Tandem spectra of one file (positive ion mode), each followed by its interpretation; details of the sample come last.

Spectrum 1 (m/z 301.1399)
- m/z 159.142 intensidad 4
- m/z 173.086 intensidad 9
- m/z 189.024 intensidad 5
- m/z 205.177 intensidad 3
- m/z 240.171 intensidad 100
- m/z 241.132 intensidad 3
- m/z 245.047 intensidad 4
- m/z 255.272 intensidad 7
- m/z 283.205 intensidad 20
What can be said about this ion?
Tentative composition C16H22NaO4+. This scan alone may not settle the call. Some main peaks are unassigned, so the spectrum may be mixed. Retention 6.7 min.

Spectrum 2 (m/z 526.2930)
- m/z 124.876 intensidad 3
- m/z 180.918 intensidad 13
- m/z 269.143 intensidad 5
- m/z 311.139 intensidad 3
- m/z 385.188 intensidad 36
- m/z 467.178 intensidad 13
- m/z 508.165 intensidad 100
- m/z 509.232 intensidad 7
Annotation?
Tentative composition C27H45NO7P+. This scan alone may not settle the call. Some main peaks are unassigned, so the spectrum may be mixed. Retention 6.7 min.

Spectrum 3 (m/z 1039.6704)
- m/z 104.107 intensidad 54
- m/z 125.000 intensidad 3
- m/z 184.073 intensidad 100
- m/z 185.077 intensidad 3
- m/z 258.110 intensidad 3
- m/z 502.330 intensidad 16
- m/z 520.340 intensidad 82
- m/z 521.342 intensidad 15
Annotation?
Tentative composition C52H101N2O14P2+. Class: Glycerophospholipids. Retention 6.8 min.
Peak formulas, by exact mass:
  m/z 104.107 C5H14NO+
  m/z 184.073 C5H15NO4P+

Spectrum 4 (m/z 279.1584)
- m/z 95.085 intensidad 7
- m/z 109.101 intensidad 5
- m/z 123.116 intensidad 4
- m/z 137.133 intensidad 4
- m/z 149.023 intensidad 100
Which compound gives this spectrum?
Tentatively Dibutyl phthalate, CCCCOC(=O)c1ccccc1C(=O)OCCCC or a related isomer (C16H22O4, [M+H]+). Class: Benzene and substituted derivatives. Retention 7.0 min.
Candidates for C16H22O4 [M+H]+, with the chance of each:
  Dibutyl phthalate, CCCCOC(=O)c1ccccc1C(=O)OCCCC, p=0.51
  Diisobutyl phthalate, CC(C)COC(=O)c1ccccc1C(=O)OCC(C)C, p=0.07
  MEHP, CCCCC(CC)COC(=O)c1ccccc1C(=O)O, p=0.05
  something else, p=0.37
Peak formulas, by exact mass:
  m/z 95.085 C7H11+ (C9H12O4 lost)
  m/z 109.101 C8H13+ (C8H10O4 lost)
  m/z 149.023 C8H5O3+ (C8H18O lost)

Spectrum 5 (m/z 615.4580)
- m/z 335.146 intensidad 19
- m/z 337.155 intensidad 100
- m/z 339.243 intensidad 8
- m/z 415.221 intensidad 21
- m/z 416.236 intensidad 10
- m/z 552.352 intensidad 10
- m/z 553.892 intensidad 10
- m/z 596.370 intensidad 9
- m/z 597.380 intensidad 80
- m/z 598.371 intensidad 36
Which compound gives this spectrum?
Tentative composition C36H64NaO6+. Retention 7.0 min.

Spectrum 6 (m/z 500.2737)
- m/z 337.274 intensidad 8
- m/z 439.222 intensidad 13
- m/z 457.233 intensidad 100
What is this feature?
Tentatively the lipid LPE 18:2 (C23H44NO7P, [M+Na]+). Retention 7.0 min.
Peak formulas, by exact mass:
  m/z 337.274 C21H37O3+ (C2H7NNaO4P lost)
  m/z 439.222 C21H37NaO6P+ (C2H7NO lost)
  m/z 457.233 C21H39NaO7P+ (C2H5N lost)

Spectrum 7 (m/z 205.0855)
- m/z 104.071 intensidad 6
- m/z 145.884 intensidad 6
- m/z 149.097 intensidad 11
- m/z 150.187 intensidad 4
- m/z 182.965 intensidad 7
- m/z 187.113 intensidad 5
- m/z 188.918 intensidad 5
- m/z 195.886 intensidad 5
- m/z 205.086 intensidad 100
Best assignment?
Tentative composition C12H13O3+. Retention 7.1 min.

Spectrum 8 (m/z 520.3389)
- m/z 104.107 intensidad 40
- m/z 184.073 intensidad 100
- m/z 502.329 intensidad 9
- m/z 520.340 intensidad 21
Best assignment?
Likely formula C26H50NO7P ([M+H]+, ion C26H51NO7P+). Class: Glycerophospholipids. Retention 7.2 min.
Peak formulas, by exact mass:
  m/z 104.107 C5H14NO+
  m/z 184.073 C5H15NO4P+
  m/z 502.329 C26H49NO6P+ (H2O lost)
  m/z 520.340 precursor

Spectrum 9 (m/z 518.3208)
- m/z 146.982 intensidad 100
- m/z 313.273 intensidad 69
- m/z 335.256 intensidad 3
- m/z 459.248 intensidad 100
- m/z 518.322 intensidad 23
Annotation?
Tentatively the lipid LPC 16:0 (C24H50NO7P, [M+Na]+). Retention 7.2 min.
Peak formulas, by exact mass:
  m/z 146.982 C2H5NaO4P+
  m/z 313.273 C19H37O3+
  m/z 459.248 C21H41NaO7P+ (C3H9N lost)
  m/z 518.322 precursor

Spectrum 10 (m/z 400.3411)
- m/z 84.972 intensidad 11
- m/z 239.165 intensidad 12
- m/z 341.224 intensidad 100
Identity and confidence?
The ion is C23H46NO4+. Some main peaks are unassigned, so the spectrum may be mixed. Retention 7.2 min.

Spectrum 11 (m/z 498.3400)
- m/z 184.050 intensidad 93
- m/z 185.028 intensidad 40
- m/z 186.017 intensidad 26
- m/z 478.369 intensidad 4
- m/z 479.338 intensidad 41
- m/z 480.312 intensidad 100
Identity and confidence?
Tentative composition C27H48NO7+. This scan alone may not settle the call. Retention 7.2 min.

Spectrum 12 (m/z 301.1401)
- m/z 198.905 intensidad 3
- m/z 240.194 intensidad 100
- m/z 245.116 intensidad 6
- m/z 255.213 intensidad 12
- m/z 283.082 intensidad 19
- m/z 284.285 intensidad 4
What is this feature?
The ion is C16H22NaO4+. Another ion of the same compound would help confirm this. Some main peaks are unassigned, so the spectrum may be mixed. Retention 7.4 min.

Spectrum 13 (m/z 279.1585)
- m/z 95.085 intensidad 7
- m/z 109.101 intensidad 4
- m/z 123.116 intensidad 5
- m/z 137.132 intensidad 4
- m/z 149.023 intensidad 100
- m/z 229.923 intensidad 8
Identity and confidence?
Tentatively Dibutyl phthalate, CCCCOC(=O)c1ccccc1C(=O)OCCCC or a related isomer (C16H22O4, [M+H]+). Class: Benzene and substituted derivatives. Retention 7.4 min.
Candidates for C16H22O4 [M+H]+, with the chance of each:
  Dibutyl phthalate, CCCCOC(=O)c1ccccc1C(=O)OCCCC, p=0.51
  Diisobutyl phthalate, CC(C)COC(=O)c1ccccc1C(=O)OCC(C)C, p=0.07
  MEHP, CCCCC(CC)COC(=O)c1ccccc1C(=O)O, p=0.05
  something else, p=0.37
Peak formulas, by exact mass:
  m/z 95.085 C7H11+ (C9H12O4 lost)
  m/z 123.116 C9H15+ (C7H8O4 lost)
  m/z 149.023 C8H5O3+ (C8H18O lost)

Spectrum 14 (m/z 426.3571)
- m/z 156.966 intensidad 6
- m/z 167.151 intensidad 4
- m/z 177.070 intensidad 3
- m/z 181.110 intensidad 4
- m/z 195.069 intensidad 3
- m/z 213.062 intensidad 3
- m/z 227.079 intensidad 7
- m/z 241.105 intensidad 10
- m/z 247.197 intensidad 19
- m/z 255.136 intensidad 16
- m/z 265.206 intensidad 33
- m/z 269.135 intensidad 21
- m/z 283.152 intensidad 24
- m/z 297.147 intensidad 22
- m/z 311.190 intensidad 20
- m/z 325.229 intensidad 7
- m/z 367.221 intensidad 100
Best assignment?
Tentative composition C25H48NO4+. This scan alone may not settle the call. Some main peaks are unassigned, so the spectrum may be mixed. Retention 7.5 min.

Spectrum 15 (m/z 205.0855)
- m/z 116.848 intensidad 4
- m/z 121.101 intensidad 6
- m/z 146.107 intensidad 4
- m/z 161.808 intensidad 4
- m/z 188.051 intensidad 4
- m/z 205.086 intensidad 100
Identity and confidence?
Tentative composition C12H13O3+. Retention 7.5 min.

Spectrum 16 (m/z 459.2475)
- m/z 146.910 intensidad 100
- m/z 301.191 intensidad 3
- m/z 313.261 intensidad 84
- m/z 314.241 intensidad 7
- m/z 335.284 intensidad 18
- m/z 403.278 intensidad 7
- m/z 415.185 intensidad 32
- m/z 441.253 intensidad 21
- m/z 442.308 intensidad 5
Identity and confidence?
Tentative composition C21H41NaO7P+. This scan alone may not settle the call. Retention 7.6 min.

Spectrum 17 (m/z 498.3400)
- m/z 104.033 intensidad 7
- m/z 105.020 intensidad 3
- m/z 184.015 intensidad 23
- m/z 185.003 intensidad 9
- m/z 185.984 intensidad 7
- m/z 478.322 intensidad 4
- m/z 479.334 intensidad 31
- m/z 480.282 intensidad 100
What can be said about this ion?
Tentative composition C27H48NO7+. This scan alone may not settle the call. Some main peaks are unassigned, so the spectrum may be mixed. Retention 7.7 min.

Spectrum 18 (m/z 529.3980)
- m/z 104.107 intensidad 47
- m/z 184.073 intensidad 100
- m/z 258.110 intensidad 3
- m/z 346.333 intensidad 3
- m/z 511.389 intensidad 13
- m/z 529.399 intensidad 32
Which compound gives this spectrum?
Neutral losses: H2O to 511.389. Ranked ion formulas (unconfirmed): C32H53N2O4+, score 0.84. Top candidate: [M+H]+ of C32H52N2O4. Under C32H53N2O4+: main product ions: 511.389 C32H51N2O3+, 104.107 C5H14NO+. Retention 7.7 min.

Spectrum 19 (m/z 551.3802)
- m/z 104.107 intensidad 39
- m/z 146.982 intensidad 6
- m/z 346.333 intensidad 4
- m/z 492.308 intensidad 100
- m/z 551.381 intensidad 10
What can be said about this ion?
Neutral losses: C3H9N to 492.308. By mass alone: 104.107 C5H14NO+. Retention 7.7 min.

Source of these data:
Source: Homo sapiens
MS platform: LTQ Velos ETD
Material: blood plasma
Clinical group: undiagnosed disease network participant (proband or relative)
Method: LC-MS/MS lipidomics positive mode
Title: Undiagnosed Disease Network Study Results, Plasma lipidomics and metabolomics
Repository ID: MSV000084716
